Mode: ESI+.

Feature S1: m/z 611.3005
dominant (50-100%): 611.308 [C29H48NaO12+ (precursor)] | major (15-50%): 491.263	551.283 [C27H44NaO10+]	609.326 | minor (4-15%): 89.060 [C4H9O2+]	95.087	115.078	121.101 [C9H13+]	159.117 [C12H15+]	187.151	229.186	243.179	301.149 [C11H25O9+]	320.181	371.218	429.268 [C19H41O10+]	431.237	489.290 [C21H45O12+]	492.263	549.302 [C28H46NaO9+]	550.308	552.289	590.069	608.026	608.327 | trace (0-4%): 261.170 [C13H25O5+]	370.682	608.540
Annotation: Best ion formula, uncertain: C29H48NaO12+. This scan alone may not settle the call. Confidence 0.78. Retention 6.0 min.

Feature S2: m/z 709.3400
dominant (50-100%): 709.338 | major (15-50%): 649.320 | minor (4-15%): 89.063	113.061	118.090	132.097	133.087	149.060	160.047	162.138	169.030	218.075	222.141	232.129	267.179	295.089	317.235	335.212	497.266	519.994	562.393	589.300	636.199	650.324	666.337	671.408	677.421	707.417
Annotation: Best ion formula, uncertain: C34H54NaO14+. This scan alone may not settle the call. Retention 6.0 min.

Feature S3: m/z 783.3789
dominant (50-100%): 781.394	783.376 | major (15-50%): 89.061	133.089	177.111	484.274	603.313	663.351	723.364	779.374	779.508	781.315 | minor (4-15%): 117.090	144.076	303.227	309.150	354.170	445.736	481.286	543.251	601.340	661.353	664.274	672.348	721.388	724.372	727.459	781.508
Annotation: Low-mass fragments fit 89.061 C4H9O2+. Retention 6.0 min.

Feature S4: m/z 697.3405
dominant (50-100%): 697.340 [C33H54NaO14+ (precursor)] | major (15-50%): 637.321 [C31H50NaO12+]	695.364 | minor (4-15%): 89.060 [C4H9O2+]	133.086	145.102 [C11H13+]	171.116	255.214	256.217	457.250	515.305	517.280 [C27H42NaO8+]	575.307	577.292	578.306 [C29H47NaO10+•]	638.326 | trace (0-4%): 185.131	199.148 [C15H19+]	221.155 [C14H21O2+]	247.205	335.235 [C22H32NaO+]	398.239	407.203 [C20H32NaO7+]	518.274	635.331 [C30H51O14+]	639.333 [C31H52NaO12+]	694.337	694.770
Annotation: Best ion formula, uncertain: C33H54NaO14+. This scan alone may not settle the call. Confidence 0.76. Retention 6.1 min.

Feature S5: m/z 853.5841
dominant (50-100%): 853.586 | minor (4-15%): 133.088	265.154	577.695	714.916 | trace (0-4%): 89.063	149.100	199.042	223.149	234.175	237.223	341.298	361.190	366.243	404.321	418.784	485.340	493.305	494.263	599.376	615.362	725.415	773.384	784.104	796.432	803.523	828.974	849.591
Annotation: Best ion formula, uncertain: C42H86NaO15+. This ion alone may not settle the call. Retention 6.1 min.

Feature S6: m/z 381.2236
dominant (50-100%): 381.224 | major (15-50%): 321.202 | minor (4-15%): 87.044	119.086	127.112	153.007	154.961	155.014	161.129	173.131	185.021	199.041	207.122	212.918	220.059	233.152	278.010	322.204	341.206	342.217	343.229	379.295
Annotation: Best ion formula, uncertain: C19H34NaO6+. This scan alone may not settle the call. Retention 6.1 min.

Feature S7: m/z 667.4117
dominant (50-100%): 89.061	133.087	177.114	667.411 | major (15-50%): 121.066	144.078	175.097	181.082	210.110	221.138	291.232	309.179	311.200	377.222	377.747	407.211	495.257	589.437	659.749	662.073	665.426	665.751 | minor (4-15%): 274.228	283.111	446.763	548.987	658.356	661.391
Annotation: Low-mass fragments fit 121.066 C8H9O+, 89.061 C4H9O2+. Retention 6.1 min.

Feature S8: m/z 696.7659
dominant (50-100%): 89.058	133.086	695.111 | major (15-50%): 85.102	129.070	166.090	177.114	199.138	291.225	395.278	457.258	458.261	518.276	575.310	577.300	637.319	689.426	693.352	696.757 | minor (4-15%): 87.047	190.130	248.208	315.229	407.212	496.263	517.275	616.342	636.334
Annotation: Low-mass fragments fit 129.070 C10H9+, 85.102 C6H13+. Retention 6.1 min.

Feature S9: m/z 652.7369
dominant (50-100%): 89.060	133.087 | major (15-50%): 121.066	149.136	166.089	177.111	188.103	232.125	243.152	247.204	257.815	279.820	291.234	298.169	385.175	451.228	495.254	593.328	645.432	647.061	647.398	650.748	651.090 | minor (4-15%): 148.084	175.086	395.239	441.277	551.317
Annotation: Low-mass fragments fit 121.066 C8H9O+, 89.060 C4H9O2+. Retention 6.1 min.

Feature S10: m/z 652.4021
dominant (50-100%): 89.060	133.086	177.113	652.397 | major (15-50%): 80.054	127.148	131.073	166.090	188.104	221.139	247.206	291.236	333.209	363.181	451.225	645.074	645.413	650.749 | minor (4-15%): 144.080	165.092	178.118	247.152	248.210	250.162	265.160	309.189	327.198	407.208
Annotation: Low-mass fragments fit 127.148 C9H19+, 89.060 C4H9O2+. Retention 6.1 min.

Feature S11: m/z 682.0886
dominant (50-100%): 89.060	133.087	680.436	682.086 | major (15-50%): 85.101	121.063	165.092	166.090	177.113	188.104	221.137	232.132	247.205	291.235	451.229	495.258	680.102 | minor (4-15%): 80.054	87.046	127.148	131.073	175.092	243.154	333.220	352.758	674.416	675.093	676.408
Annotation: Low-mass fragments fit 165.092 C10H13O2+, 127.148 C9H19+, 89.060 C4H9O2+, 85.101 C6H13+. Retention 6.1 min.

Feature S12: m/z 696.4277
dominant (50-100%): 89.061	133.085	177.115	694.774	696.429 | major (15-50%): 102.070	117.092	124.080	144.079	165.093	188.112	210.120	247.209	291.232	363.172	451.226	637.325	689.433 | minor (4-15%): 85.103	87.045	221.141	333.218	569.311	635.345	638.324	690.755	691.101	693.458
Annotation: Low-mass fragments fit 117.092 C6H13O2+, 89.061 C4H9O2+, 87.045 C4H7O2+. Retention 6.1 min.

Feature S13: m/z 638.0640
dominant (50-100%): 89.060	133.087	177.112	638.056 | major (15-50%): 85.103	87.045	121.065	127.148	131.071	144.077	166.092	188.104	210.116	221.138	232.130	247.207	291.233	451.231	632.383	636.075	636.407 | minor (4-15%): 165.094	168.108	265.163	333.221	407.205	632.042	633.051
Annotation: Low-mass fragments fit 131.071 C6H11O3+, 127.148 C9H19+, 121.065 C8H9O+, 89.060 C4H9O2+, 87.045 C4H7O2+. Retention 6.1 min.

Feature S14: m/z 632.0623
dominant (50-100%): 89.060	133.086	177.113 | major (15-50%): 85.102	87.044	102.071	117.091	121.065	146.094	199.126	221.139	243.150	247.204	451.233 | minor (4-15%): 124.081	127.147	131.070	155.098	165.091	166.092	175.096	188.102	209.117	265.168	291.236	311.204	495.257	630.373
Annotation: Low-mass fragments fit 89.060 C4H9O2+, 87.044 C4H7O2+, 85.102 C6H13+. Retention 6.1 min.

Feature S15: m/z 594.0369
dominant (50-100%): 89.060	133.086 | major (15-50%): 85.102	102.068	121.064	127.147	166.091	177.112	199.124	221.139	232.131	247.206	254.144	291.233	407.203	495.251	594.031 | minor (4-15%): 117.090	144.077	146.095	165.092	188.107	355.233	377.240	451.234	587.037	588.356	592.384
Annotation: Low-mass fragments fit 89.060 C4H9O2+, 85.102 C6H13+. Retention 6.1 min.

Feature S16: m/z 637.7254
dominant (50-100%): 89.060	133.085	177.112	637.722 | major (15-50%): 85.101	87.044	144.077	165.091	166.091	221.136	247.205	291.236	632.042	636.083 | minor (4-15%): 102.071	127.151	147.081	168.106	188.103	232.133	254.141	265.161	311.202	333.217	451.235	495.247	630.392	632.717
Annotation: Low-mass fragments fit 144.077 C5H10N3O2+, 89.060 C4H9O2+, 87.044 C4H7O2+, 85.101 C6H13+. Retention 6.1 min.

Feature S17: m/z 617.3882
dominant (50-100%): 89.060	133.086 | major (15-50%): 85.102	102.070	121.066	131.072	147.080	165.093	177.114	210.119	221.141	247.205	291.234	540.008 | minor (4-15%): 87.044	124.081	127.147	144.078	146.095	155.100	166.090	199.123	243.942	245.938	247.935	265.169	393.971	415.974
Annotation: Low-mass fragments fit 121.066 C8H9O+, 89.060 C4H9O2+, 87.044 C4H7O2+, 85.102 C6H13+. Retention 6.1 min.

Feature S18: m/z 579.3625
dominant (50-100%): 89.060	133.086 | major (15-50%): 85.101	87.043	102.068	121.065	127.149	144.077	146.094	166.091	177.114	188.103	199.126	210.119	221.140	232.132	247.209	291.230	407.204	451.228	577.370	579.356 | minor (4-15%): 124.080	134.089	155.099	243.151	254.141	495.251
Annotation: Low-mass fragments fit 127.149 C9H19+, 121.065 C8H9O+, 89.060 C4H9O2+, 85.101 C6H13+. Retention 6.2 min.

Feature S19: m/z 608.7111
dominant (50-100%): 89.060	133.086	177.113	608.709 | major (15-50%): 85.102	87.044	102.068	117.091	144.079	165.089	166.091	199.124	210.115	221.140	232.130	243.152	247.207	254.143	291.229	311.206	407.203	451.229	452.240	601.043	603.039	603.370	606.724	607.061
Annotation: Low-mass fragments fit 89.060 C4H9O2+, 87.044 C4H7O2+, 85.102 C6H13+. Retention 6.2 min.

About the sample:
Species: Homo sapiens
MS platform: maXis impact HD
Study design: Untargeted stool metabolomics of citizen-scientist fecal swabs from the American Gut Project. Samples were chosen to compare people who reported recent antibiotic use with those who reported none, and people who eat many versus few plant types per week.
Material: stool (fecal swab)
Method: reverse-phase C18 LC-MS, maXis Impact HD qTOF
Extract: 90% ethanol-water
Project: American Gut Phase 1 - Metabolomics
